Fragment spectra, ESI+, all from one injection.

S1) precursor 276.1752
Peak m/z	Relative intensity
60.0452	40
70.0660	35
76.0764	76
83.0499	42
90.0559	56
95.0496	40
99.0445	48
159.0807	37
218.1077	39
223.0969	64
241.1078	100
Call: Reads as inorganic or metal-containing ion. A better scan would help confirm this. Observed at 0.7 min.

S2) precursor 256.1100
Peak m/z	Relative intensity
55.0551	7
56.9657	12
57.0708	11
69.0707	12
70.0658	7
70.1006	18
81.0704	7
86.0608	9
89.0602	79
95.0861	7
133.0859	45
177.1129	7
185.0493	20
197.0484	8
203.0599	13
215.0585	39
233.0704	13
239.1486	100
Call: Likely iron adduct ion: FeC10H25O2Na+. A better scan would help confirm this. Observed at 0.7 min.

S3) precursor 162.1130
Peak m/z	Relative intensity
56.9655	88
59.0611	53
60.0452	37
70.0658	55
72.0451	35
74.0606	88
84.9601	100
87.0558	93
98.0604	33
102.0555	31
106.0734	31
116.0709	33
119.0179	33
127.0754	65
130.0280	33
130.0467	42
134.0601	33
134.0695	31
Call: Best ion formula, uncertain: C7H16NO3+. Observed at 0.7 min.

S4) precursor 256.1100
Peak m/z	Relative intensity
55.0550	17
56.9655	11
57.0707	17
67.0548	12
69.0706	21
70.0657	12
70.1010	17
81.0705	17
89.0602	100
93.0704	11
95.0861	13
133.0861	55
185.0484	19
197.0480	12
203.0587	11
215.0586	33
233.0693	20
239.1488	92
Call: Likely iron adduct ion: FeC10H25O2Na+. A better scan would help confirm this. Observed at 0.7 min.

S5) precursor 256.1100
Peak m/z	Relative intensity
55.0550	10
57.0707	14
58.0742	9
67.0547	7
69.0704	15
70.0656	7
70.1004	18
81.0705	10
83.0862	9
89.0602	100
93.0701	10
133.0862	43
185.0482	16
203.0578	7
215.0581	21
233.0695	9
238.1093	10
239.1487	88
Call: Likely iron adduct ion: FeC10H25O2Na+. A better scan would help confirm this. Observed at 0.7 min.

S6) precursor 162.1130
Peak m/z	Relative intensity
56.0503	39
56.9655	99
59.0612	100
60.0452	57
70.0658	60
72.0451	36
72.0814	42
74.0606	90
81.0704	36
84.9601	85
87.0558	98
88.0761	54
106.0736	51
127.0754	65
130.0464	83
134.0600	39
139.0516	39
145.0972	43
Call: Best ion formula, uncertain: C7H16NO3+. Observed at 0.7 min.

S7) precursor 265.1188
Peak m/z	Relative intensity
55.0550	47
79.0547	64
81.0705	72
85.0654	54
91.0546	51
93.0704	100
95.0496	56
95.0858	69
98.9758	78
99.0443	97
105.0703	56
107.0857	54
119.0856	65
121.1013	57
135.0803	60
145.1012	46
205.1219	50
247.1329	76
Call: The ion is C13H17N2O4+. A better scan would help confirm this. Observed at 0.7 min.
Peak formulas, by exact mass: 55.0550: C4H7+ | 79.0547: C6H7+ | 81.0705: C6H9+ | 85.0654: C5H9O+ | 91.0546: C7H7+ | 93.0704: C7H9+ | 95.0496: C6H7O+ | 95.0858: C7H11+ | 99.0443: C5H7O2+ | 105.0703: C8H9+ | 107.0857: C8H11+ | 119.0856: C9H11+ | 121.1013: C9H13+ | 135.0803: C9H11O+ | 145.1012: C11H13+

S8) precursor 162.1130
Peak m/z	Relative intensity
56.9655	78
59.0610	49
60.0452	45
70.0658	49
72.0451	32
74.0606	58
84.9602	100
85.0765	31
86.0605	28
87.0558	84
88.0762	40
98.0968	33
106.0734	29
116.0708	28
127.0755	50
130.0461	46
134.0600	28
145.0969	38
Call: Best ion formula, uncertain: C7H16NO3+. Observed at 0.7 min.

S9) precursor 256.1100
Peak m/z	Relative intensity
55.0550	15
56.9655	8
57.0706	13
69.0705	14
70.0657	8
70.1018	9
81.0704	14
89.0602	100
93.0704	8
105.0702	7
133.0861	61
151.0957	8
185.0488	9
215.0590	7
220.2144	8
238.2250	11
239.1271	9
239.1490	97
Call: Likely iron adduct ion: FeC10H25O2Na+. A better scan would help confirm this. Observed at 0.7 min.

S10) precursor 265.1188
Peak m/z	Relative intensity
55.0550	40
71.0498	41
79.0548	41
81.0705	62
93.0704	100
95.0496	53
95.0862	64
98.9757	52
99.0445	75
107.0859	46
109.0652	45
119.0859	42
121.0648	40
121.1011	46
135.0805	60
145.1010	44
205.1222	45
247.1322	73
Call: The ion is C13H17N2O4+. A better scan would help confirm this. Observed at 0.7 min.
Peak formulas, by exact mass: 55.0550: C4H7+ | 71.0498: C4H7O+ | 79.0548: C6H7+ | 81.0705: C6H9+ | 93.0704: C7H9+ | 95.0496: C6H7O+ | 95.0862: C7H11+ | 99.0445: C5H7O2+ | 107.0859: C8H11+ | 109.0652: C7H9O+ | 119.0859: C9H11+ | 121.0648: C8H9O+ | 121.1011: C9H13+ | 135.0805: C9H11O+ | 145.1010: C11H13+

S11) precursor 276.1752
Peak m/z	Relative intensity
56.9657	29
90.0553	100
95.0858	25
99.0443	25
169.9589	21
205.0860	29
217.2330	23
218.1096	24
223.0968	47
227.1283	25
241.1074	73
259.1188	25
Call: Small ions: 95.0858 C7H11+, 90.0553 C3H8NO2+. Formula: undetermined. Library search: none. Observed at 0.7 min.

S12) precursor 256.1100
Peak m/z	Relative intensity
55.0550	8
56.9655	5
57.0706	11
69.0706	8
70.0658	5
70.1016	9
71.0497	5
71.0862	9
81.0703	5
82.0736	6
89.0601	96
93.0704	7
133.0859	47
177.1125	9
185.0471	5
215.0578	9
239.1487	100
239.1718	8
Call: Likely iron adduct ion: FeC10H25O2Na+. A better scan would help confirm this. Observed at 0.7 min.

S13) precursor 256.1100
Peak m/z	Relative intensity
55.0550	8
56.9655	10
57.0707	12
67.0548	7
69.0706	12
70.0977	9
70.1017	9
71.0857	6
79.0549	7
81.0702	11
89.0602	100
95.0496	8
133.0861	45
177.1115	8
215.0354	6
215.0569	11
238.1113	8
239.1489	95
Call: Likely iron adduct ion: FeC10H25O2Na+. A better scan would help confirm this. Observed at 0.7 min.

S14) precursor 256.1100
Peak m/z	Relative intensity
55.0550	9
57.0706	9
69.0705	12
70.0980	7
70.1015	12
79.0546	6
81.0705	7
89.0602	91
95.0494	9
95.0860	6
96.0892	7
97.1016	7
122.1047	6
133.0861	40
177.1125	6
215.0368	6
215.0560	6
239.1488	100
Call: Likely iron adduct ion: FeC10H25O2Na+. A better scan would help confirm this. Observed at 0.7 min.

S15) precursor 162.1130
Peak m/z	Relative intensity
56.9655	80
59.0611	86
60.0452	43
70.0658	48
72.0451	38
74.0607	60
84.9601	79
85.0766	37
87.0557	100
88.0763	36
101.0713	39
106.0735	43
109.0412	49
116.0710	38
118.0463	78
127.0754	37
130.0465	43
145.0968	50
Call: Best ion formula, uncertain: C7H16NO3+. Observed at 0.8 min.

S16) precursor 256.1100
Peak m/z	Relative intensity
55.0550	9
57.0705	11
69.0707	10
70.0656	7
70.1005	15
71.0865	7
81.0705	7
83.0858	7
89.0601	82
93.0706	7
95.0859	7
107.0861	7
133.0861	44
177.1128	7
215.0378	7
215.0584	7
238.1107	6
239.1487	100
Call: Likely iron adduct ion: FeC10H25O2Na+. A better scan would help confirm this. Observed at 0.8 min.

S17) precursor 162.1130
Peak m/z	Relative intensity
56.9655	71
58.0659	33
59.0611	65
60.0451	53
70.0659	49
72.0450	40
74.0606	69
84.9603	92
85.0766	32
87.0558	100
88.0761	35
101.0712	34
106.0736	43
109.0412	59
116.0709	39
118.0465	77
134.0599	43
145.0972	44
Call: Best ion formula, uncertain: C7H16NO3+. Observed at 0.8 min.

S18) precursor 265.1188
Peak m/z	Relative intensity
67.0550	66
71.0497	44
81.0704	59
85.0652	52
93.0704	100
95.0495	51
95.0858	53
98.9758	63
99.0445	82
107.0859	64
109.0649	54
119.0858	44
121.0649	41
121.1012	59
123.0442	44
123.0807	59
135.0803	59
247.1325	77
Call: The ion is C13H17N2O4+. A better scan would help confirm this. Observed at 0.8 min.
Peak formulas, by exact mass: 67.0550: C5H7+ | 71.0497: C4H7O+ | 81.0704: C6H9+ | 85.0652: C5H9O+ | 93.0704: C7H9+ | 95.0495: C6H7O+ | 95.0858: C7H11+ | 99.0445: C5H7O2+ | 107.0859: C8H11+ | 109.0649: C7H9O+ | 119.0858: C9H11+ | 121.0649: C8H9O+ | 121.1012: C9H13+ | 123.0442: C7H7O2+ | 123.0807: C8H11O+ | 135.0803: C9H11O+

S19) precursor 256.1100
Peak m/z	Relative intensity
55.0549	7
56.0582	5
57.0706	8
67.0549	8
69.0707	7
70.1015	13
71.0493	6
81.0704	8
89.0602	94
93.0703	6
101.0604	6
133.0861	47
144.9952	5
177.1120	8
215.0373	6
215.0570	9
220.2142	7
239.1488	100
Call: Likely iron adduct ion: FeC10H25O2Na+. A better scan would help confirm this. Observed at 0.8 min.

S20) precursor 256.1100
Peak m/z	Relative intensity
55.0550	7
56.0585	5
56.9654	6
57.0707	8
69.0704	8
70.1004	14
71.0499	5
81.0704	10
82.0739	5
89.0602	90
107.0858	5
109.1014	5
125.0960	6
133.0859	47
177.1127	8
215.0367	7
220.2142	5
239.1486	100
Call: Likely iron adduct ion: FeC10H25O2Na+. A better scan would help confirm this. Observed at 0.8 min.

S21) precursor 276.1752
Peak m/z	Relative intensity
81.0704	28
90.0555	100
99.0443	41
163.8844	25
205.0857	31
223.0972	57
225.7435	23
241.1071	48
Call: Small ions: 90.0555 C3H8NO2+, 81.0704 C6H9+. Formula: undetermined. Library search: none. Observed at 0.8 min.

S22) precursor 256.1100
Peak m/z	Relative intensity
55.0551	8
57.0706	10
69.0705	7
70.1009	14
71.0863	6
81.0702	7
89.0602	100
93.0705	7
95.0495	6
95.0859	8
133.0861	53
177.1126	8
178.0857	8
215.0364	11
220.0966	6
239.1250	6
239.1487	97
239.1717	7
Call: Likely iron adduct ion: FeC10H25O2Na+. A better scan would help confirm this. Observed at 0.8 min.

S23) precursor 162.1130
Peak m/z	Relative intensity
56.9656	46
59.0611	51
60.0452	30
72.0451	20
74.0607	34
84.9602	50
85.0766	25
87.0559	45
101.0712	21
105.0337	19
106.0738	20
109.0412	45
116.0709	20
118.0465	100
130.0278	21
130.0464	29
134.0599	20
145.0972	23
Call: Best ion formula, uncertain: C7H16NO3+. Some main peaks are unassigned, so the spectrum may be mixed. Observed at 0.8 min.

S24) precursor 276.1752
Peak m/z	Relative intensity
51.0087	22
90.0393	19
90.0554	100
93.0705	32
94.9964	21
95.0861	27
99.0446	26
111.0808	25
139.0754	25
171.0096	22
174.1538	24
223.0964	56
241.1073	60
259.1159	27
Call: Small ions: 95.0861 C7H11+, 93.0705 C7H9+, 90.0554 C3H8NO2+. Formula: undetermined. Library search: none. Observed at 0.8 min.

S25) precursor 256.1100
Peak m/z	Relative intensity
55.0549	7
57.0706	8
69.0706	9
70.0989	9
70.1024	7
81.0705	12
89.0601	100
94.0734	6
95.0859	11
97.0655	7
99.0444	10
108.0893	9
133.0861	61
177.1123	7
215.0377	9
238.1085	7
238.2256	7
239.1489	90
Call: Likely iron adduct ion: FeC10H25O2Na+. A better scan would help confirm this. Observed at 0.8 min.

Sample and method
Source given for the study: chemicals
Instrument: Q Exactive Plus
Sample metadata: time: 45 min; dose: 0.1 uM; setting: Floor surface; material: phenylacetyl L-glutamine
Title: Swabbing Project Massive Documents data
